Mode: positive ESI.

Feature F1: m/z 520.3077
* 520.306, Intensität 100 (C27H47NNaO5S+ precursor)
* 456.307, Intensität 26 (C26H43NNaO4+ loss of CH4OS)
* 383.149, Intensität 22
* 211.151, Intensität 10 (C13H23S+)
* 159.117, Intensität 16 (C12H15+)
* 157.103, Intensität 10
* 148.004, Intensität 16 (C2H7NNaO3S+)
* 145.103, Intensität 11
* 126.022, Intensität 29 (C2H8NO3S+)
* 121.103, Intensität 13
* 121.028, Intensität 26 (C7H5O2+)
* 119.087, Intensität 13 (C9H11+)
* 109.101, Intensität 14 (C8H13+)
* 107.087, Intensität 11 (C8H11+)
* 95.086, Intensität 13 (C7H11+)
* 93.071, Intensität 11 (C7H9+)
* 86.097, Intensität 16 (C5H12N+)
* 81.071, Intensität 13 (C6H9+)
ID: Tentatively CC(CCC(=O)NCCS(C)=O)C1CCC2C3C(O)CC4CC(O)CCC4(C)C3CC(O)C12C (C27H47NO5S, [M+Na]+). Likely class: Steroids and steroid derivatives. This ion alone may not settle the call. tR 3.8 min.

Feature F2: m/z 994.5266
* 426.321, Intensität 3
* 409.314, Intensität 3
* 408.311, Intensität 15 (C24H42NO4+)
* 391.284, Intensität 5 (C24H39O4+)
* 374.277, Intensität 22
* 373.273, Intensität 87 (C24H37O3+)
* 357.269, Intensität 2
* 356.266, Intensität 25
* 355.263, Intensität 100 (C24H35O2+)
* 337.251, Intensität 5 (C24H33O+)
* 319.241, Intensität 3
* 313.215, Intensität 2
* 247.169, Intensität 2
* 245.153, Intensität 3
* 241.195, Intensität 3
* 227.179, Intensität 2
* 213.164, Intensität 4
* 159.117, Intensität 2
ID: Ion formula probably C48H84NO16S2+. This ion alone may not settle the call. tR 3.8 min.

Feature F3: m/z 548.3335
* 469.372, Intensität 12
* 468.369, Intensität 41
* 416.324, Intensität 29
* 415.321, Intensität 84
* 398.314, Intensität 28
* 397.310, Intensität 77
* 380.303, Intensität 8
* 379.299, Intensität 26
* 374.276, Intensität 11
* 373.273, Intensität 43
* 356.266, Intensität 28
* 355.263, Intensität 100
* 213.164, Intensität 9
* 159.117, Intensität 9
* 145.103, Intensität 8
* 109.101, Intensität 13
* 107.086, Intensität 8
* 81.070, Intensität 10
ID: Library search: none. No confident formula. Mass differences fit HPO3 to 468.369. Small ions: 159.117 C12H15+, 109.101 C8H13+, 107.086 C8H11+, 81.070 C6H9+. tR 3.8 min.

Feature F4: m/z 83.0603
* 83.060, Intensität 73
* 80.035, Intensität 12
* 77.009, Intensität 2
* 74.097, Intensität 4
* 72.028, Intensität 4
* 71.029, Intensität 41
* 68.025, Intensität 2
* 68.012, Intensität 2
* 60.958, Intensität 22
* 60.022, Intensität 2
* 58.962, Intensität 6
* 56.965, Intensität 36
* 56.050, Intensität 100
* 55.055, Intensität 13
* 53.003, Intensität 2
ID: The ion is C4H7N2+. A better scan would help confirm this. tR 3.8 min.

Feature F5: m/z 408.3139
* 374.277, Intensität 10
* 373.273, Intensität 32 (C24H37O3+ loss of H2O + NH3)
* 372.261, Intensität 6
* 371.258, Intensität 5
* 356.266, Intensität 32
* 355.263, Intensität 100 (C24H35O2+ loss of 2 H2O + NH3)
* 354.251, Intensität 7
* 353.247, Intensität 8
* 337.251, Intensität 6 (C24H33O+ loss of H9NO3)
* 213.164, Intensität 9 (C16H21+)
* 159.117, Intensität 9 (C12H15+)
* 147.117, Intensität 6 (C11H15+)
* 145.101, Intensität 6 (C11H13+)
* 133.101, Intensität 5 (C10H13+)
* 119.086, Intensität 6 (C9H11+)
* 107.085, Intensität 7 (C8H11+)
* 95.085, Intensität 6 (C7H11+)
* 81.070, Intensität 6 (C6H9+)
ID: [M+NH4]+ of C24H38O4; a weak lead is 7alpha-hydroxy-3-oxo-5beta-cholan-24-oate, CC(CCC(=O)O)C1CCC2C3C(O)CC4CC(=O)CCC4(C)C3CCC12C or something close to it. Likely class: Steroids and steroid derivatives. tR 3.8 min.
Chance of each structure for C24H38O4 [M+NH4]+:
Apocholic acid, CC(CCC(=O)O)C1CCC2=C3CCC4CC(O)CCC4(C)C3CC(O)C21C 0.30
7alpha-hydroxy-3-oxo-5beta-cholan-24-oate, CC(CCC(=O)O)C1CCC2C3C(O)CC4CC(=O)CCC4(C)C3CCC12C 0.12
not listed 0.58

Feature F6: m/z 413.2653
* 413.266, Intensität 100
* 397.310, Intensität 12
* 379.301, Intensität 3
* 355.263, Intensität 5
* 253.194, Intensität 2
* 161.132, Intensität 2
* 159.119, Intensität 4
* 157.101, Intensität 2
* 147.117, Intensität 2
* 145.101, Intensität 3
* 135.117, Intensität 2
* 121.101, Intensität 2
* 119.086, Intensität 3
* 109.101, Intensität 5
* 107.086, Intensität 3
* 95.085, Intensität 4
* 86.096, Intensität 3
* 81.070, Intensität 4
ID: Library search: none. No confident formula. Small ions: 161.132 C12H17+, 157.101 C12H13+, 147.117 C11H15+, 145.101 C11H13+, 135.117 C10H15+, 121.101 C9H13+, 119.086 C9H11+, 109.101 C8H13+, 107.086 C8H11+, 95.085 C7H11+, 86.096 C5H12N+, 81.070 C6H9+. tR 3.8 min.

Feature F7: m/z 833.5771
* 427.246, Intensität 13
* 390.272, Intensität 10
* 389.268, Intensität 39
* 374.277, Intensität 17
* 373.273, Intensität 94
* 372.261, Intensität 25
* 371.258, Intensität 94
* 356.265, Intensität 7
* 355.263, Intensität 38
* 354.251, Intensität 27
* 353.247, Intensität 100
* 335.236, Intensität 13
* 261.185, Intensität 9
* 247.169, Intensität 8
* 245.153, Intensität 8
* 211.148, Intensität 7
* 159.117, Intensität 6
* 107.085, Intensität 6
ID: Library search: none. No confident formula. Small ions: 159.117 C12H15+, 107.085 C8H11+. tR 3.9 min.

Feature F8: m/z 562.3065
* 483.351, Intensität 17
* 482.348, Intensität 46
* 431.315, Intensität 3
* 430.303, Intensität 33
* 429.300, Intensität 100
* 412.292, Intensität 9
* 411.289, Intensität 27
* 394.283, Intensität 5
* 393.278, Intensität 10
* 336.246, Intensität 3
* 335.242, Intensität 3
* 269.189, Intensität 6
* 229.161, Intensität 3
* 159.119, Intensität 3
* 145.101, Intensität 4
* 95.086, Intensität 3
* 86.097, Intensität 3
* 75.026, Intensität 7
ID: Ion formula probably C27H48NO9S+. A better scan would help confirm this. tR 3.9 min.

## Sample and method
Organism or sample type: Mus musculus
Mass spectrometer: Q-Exactive
Preparation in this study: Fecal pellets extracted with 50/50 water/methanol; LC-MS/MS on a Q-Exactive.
Cage: 6
Material: feces
Medium: high-fat diet
Genotype: LDLR knockout
Latitude and longitude as deposited: 32.84 N, 117.26 W
Setting: In chamber
Time: collection 11
Dose: 6 weeks
Treatment: intermittent hypoxia (IHH)
Extract: 50/50 water/methanol
Data set: Mouse Fecal Metabolites
